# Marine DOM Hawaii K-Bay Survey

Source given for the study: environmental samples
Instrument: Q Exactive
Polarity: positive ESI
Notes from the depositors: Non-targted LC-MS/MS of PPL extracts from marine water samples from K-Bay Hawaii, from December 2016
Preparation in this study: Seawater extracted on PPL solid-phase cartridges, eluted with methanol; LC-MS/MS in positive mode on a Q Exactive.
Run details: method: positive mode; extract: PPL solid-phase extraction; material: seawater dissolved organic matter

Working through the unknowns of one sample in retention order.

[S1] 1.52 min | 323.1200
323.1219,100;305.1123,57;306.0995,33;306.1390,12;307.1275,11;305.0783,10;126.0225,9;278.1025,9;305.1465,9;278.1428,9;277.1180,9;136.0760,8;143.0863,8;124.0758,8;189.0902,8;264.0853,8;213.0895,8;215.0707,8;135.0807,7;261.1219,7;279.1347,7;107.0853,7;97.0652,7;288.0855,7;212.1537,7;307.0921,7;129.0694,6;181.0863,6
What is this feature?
By mass alone: 143.0863 C11H11+, 129.0694 C10H9+, 107.0853 C8H11+. Formula: undetermined. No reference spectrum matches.

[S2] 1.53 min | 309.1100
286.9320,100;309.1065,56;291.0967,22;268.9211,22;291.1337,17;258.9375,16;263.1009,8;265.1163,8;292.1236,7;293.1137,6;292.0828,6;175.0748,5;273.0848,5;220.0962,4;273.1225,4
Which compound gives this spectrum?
Best ion formula, uncertain: C14H17N2O6+. This scan alone may not settle the call. Much of the strong signal is not assigned to this ion.

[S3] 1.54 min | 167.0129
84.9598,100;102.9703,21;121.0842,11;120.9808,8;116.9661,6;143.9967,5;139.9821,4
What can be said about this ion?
Reads as inorganic or metal-containing ion.
